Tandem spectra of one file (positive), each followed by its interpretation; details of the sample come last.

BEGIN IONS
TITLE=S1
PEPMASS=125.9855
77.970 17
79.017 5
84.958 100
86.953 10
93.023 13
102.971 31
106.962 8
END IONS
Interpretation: Reads as calcium adduct ion (CaC3H4NO2+). A better scan would help confirm this. (p = 0.81). RT = 94 s

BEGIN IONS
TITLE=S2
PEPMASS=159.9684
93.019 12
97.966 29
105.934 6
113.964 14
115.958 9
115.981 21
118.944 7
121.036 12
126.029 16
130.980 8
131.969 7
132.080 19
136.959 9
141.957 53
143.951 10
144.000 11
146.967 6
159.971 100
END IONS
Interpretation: Ion formula probably C4H2NO4S+. A better scan would help confirm this. RT = 72 s

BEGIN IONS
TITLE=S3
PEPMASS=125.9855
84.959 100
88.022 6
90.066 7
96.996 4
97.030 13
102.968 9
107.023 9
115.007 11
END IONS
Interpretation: Reads as calcium adduct ion (CaC3H4NO2+). (p = 0.65). RT = 28 s

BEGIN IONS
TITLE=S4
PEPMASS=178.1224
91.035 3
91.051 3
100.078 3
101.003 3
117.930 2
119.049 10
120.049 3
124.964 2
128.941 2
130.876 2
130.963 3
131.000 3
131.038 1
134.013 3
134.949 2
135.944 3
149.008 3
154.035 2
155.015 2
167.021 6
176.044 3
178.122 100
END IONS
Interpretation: Ion formula probably C11H16NO+. RT = 99 s

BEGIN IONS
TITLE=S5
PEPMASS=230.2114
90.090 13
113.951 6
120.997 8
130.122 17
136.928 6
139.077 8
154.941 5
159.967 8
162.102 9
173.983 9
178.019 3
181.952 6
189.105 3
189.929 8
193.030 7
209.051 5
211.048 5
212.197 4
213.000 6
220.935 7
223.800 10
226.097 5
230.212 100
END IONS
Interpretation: Ion formula probably C13H28NO2+. RT = 110 s

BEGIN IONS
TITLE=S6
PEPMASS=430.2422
99.045 2 C5H7O2+
115.038 4 C5H7O3+
120.137 2
123.120 6
128.111 1
132.102 2 C6H14NO2+
133.046 2
159.064 5 C7H11O4+
161.010 2
186.975 1
189.034 1
216.123 43 C10H18NO4+
217.128 6
225.110 2 C12H17O4+
232.963 1
242.137 2
277.986 2
298.201 2 C16H28NO4+
300.894 1
320.985 2
334.098 2
336.075 2
337.071 1
343.993 1
345.207 2
381.924 1
392.677 2
430.246 100 precursor
END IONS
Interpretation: Tentatively COC(=O)CCC(=O)OCCN1C(C)(C)CC(OC(=O)CCC(=O)OC)CC1(C)C (C21H35NO8, [M+H]+). A better scan would help confirm this. (p = 0.61). RT = 135 s.
Structure candidates for C21H35NO8 [M+H]+, most likely first: COC(=O)CCC(=O)OCCN1C(C)(C)CC(OC(=O)CCC(=O)OC)CC1(C)C, p=61%; none of these, p=39%

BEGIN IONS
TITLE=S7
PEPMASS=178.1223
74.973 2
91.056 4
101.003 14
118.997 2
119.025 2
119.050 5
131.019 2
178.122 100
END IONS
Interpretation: Ion formula probably C11H16NO+. A better scan would help confirm this. RT = 21 s

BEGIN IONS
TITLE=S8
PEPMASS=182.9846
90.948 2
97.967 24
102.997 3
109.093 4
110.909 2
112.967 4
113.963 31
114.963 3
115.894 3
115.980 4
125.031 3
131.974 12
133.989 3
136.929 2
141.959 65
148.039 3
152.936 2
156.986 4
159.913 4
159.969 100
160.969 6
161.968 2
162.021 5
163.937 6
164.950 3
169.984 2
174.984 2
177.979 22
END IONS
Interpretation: Reads as inorganic or metal-containing ion. (p = 0.80). RT = 48 s

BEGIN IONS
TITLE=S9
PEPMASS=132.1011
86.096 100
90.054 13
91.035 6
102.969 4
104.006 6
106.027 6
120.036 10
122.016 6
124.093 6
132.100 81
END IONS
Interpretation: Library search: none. Ranked ion formulas (unconfirmed): C6H14NO2+, score 0.37. Losses from the precursor: C3H6 to 90.054, CH2O2 to 86.096. RT = 24 s

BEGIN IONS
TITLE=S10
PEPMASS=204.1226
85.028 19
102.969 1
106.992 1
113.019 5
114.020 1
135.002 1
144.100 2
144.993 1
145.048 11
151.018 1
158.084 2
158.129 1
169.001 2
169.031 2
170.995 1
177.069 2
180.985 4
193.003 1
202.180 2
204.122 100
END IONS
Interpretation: The ion is C9H18NO4+. A better scan would help confirm this. RT = 21 s

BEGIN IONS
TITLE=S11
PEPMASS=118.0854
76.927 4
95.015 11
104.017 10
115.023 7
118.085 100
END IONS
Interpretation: Ion formula probably C5H12NO2+. A better scan would help confirm this. RT = 137 s

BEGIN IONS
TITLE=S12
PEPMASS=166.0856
82.027 3
84.961 18
86.965 2
118.941 6
119.072 4
120.080 100 C8H10N+ phenylalanine immonium
121.084 16
122.953 4
125.963 3
125.987 12
128.971 4
130.965 4
131.049 5 C9H7O+ loss of H2O + NH3
133.979 6
139.016 2
143.964 3
143.994 6
148.075 2
149.011 3
149.060 10 C9H9O2+ loss of NH3
162.006 19
166.086 87 precursor
END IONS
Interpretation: [M+H]+ of C9H11NO2: Phenylalanine, NC(Cc1ccccc1)C(=O)O. Class: Carboxylic acids and derivatives. A better scan would help confirm this. (p = 0.90). RT = 68 s.
Structure candidates for C9H11NO2 [M+H]+, most likely first: Phenylalanine, NC(Cc1ccccc1)C(=O)O, p=90%; none of these, p=10%

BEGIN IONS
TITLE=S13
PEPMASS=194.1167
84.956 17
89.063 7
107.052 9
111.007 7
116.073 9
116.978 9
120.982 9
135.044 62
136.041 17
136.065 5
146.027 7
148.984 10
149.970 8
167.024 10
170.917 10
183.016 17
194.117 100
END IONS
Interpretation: The ion is C11H16NO2+. A better scan would help confirm this. RT = 22 s

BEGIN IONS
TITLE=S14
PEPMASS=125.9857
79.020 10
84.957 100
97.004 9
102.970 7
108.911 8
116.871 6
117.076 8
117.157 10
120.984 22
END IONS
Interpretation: Reads as calcium adduct ion (CaC3H4NO2+). A better scan would help confirm this. (p = 0.80). RT = 62 s

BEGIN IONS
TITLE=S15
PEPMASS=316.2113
81.065 1
82.074 1
83.082 2
85.049 1
85.062 2
94.065 1 C6H8N+
102.091 1 C5H12NO+
115.036 1
124.119 1
134.999 1
144.063 3
149.062 1
159.065 3 C7H11O4+
176.092 8 C7H14NO4+
192.113 1
215.141 1 C15H19O+
216.094 1
216.121 14 C10H18NO4+
217.122 4 C14H17O2+ loss of C2H13NO3
230.073 1
240.909 1
249.036 1
275.893 1
276.916 1
281.103 1
297.071 1
297.293 1
316.211 100 precursor
END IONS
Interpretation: Tentatively COC(=O)CCC(=O)OCCN1C(C)(C)CC(O)CC1(C)C (C16H29NO5, [M+H]+). Class: Fatty Acyls. (p = 0.54). RT = 113 s.
Structure candidates for C16H29NO5 [M+H]+, most likely first: COC(=O)CCC(=O)OCCN1C(C)(C)CC(O)CC1(C)C, p=54%; C=C(CC(=O)OC)OOCCN1C(C)(C)CC(O)CC1(C)C, p=6%; none of these, p=40%

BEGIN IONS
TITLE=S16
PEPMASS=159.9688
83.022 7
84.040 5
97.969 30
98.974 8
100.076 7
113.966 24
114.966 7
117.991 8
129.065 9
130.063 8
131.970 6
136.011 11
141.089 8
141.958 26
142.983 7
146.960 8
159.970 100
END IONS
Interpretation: Ion formula probably C4H2NO4S+. A better scan would help confirm this. RT = 27 s

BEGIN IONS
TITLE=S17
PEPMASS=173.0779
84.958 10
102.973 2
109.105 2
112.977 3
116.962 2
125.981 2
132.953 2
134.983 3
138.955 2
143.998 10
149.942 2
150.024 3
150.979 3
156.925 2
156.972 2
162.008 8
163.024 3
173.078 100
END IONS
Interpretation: Reads as inorganic or metal-containing ion. A better scan would help confirm this. (p = 0.73). RT = 55 s

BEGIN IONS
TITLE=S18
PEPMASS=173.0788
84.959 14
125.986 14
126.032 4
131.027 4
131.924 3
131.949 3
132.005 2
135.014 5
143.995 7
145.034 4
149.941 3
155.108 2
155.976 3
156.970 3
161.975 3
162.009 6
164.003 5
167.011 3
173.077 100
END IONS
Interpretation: Reads as inorganic or metal-containing ion. A better scan would help confirm this. (p = 0.78). RT = 90 s

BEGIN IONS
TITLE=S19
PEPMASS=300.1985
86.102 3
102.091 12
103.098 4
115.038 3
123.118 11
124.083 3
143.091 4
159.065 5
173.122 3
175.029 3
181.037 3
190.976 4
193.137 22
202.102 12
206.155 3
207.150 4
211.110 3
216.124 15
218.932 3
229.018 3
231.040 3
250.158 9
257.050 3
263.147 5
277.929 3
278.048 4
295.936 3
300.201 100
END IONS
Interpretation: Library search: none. Formula: undetermined. RT = 121 s

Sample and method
Source: Mus musculus
Instrument: maXis
Data set: CalTech murine model autism study
